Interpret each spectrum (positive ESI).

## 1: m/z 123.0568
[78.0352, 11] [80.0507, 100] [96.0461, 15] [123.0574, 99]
Neutral losses: HCN to 96.0461, HNCO to 80.0507, CH3NO to 78.0352. Eluted at 0.8 min.

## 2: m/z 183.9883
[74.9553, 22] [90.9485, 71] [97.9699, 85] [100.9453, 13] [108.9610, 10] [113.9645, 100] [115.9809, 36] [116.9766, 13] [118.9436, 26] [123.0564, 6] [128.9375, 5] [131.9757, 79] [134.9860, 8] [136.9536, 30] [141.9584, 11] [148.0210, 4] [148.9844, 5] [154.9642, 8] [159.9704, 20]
Reads as inorganic or metal-containing ion. Eluted at 0.8 min.

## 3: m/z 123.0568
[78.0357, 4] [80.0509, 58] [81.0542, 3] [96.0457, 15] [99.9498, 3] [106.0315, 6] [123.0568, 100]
Neutral losses: HCN to 96.0457, HNCO to 80.0509. Eluted at 1.0 min.

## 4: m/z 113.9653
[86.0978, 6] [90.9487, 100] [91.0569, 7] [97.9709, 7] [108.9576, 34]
Probably not a sample metabolite as such: iron adduct ion, FeC2H4NO+. This scan alone may not settle the call. Eluted at 1.0 min.

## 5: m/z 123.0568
[78.0365, 11] [80.0511, 68](C5H6N+ (loss of HNCO)) [96.0460, 17](C5H6NO+ (loss of HCN)) [123.0566, 100](C6H7N2O+ (precursor))
[M+H]+ of C6H6N2O; best candidate, uncertain: Nicotinamide, NC(=O)c1cccnc1. This scan alone may not settle the call. Eluted at 0.9 min.
Candidates for C6H6N2O [M+H]+, with the chance of each: Nicotinamide, NC(=O)c1cccnc1 0.55; none of these 0.45

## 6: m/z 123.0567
[78.0352, 10](C5H4N+ (loss of CH3NO)) [80.0512, 67](C5H6N+ (loss of HNCO)) [96.0461, 15](C5H6NO+ (loss of HCN)) [123.0568, 100](C6H7N2O+ (precursor))
[M+H]+ of C6H6N2O, probably Nicotinamide, NC(=O)c1cccnc1. Class: Pyridines and derivatives. This scan alone may not settle the call. Eluted at 1.0 min.
Candidates for C6H6N2O [M+H]+, with the chance of each: Nicotinamide, NC(=O)c1cccnc1 0.74; none of these 0.26

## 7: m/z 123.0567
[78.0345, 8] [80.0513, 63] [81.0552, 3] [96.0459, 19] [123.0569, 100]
Ion formula C6H7N2O+; adduct and structure open. This scan alone may not settle the call. Eluted at 0.9 min.

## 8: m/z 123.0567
[78.0354, 10](C5H4N+ (loss of CH3NO)) [80.0510, 68](C5H6N+ (loss of HNCO)) [96.0456, 17](C5H6NO+ (loss of HCN)) [105.0457, 6](C6H5N2+ (loss of H2O)) [123.0569, 100](C6H7N2O+ (precursor))
[M+H]+ of C6H6N2O, probably Nicotinamide, NC(=O)c1cccnc1. Class: Pyridines and derivatives. This scan alone may not settle the call. Eluted at 1.0 min.
Candidates for C6H6N2O [M+H]+, with the chance of each: Nicotinamide, NC(=O)c1cccnc1 0.75; none of these 0.25

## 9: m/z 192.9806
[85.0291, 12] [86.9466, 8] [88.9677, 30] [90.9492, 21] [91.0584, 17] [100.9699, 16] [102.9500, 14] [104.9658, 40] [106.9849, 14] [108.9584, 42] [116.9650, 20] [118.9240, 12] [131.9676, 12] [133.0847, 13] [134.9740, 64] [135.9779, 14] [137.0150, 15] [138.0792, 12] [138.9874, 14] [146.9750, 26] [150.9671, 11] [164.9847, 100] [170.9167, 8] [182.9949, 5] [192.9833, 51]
Reads as inorganic or metal-containing ion. This scan alone may not settle the call. Eluted at 0.9 min.

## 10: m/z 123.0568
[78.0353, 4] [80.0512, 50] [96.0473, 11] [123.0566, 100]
Best ion formula, uncertain: C4H12O2P+. May be an in-source fragment. Eluted at 0.8 min.

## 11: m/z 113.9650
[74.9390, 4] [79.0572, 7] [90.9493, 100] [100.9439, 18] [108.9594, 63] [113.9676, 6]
Probably not a sample metabolite as such: iron adduct ion, FeC2H4NO+. This scan alone may not settle the call. Eluted at 1.0 min.

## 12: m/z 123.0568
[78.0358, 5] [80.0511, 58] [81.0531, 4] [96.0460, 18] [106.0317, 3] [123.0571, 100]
Neutral losses: HCN to 96.0460, HNCO to 80.0511. Eluted at 0.8 min.

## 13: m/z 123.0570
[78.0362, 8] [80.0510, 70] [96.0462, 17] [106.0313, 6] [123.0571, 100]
Neutral losses: HCN to 96.0462, HNCO to 80.0510, CH3NO to 78.0362. Eluted at 0.9 min.

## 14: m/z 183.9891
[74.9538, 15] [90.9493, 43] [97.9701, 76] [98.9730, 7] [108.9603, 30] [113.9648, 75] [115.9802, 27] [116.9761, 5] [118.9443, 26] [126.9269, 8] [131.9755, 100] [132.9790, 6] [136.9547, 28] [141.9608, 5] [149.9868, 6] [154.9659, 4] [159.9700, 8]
Reads as inorganic or metal-containing ion. Eluted at 1.0 min.

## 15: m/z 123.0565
[78.0348, 8](C5H4N+ (loss of CH3NO)) [79.0429, 3] [80.0508, 66](C5H6N+ (loss of HNCO)) [96.0458, 27](C5H6NO+ (loss of HCN)) [106.0290, 4](C6H4NO+ (loss of NH3)) [123.0567, 100](C6H7N2O+ (precursor))
[M+H]+ of C6H6N2O, probably Nicotinamide, NC(=O)c1cccnc1. Class: Pyridines and derivatives. Eluted at 1.0 min.
Candidates for C6H6N2O [M+H]+, with the chance of each: Nicotinamide, NC(=O)c1cccnc1 0.89; none of these 0.11

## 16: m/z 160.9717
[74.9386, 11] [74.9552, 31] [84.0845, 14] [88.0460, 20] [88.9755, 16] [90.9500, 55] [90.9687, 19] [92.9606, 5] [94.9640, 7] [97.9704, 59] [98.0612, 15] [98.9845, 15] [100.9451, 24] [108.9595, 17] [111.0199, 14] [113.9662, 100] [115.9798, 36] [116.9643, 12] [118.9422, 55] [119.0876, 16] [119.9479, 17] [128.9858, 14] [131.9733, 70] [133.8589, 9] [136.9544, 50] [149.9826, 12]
Reads as inorganic or metal-containing ion. Eluted at 0.8 min.

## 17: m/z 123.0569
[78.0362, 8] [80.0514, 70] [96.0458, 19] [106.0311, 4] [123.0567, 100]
Neutral losses: HCN to 96.0458, HNCO to 80.0514, CH3NO to 78.0362. Eluted at 0.8 min.

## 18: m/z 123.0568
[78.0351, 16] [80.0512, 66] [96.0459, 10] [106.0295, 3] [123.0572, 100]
Neutral losses: HCN to 96.0459, HNCO to 80.0512, CH3NO to 78.0351. Eluted at 0.8 min.

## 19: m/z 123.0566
[78.0355, 6](C5H4N+ (loss of CH3NO)) [80.0510, 60](C5H6N+ (loss of HNCO)) [96.0461, 19](C5H6NO+ (loss of HCN)) [123.0563, 100](C6H7N2O+ (precursor))
[M+H]+ of C6H6N2O, probably Nicotinamide, NC(=O)c1cccnc1. Eluted at 1.0 min.
Candidates for C6H6N2O [M+H]+, with the chance of each: Nicotinamide, NC(=O)c1cccnc1 0.90; none of these 0.10

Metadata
Mass spectrometer: maXis
Run details: run type: blank
Title: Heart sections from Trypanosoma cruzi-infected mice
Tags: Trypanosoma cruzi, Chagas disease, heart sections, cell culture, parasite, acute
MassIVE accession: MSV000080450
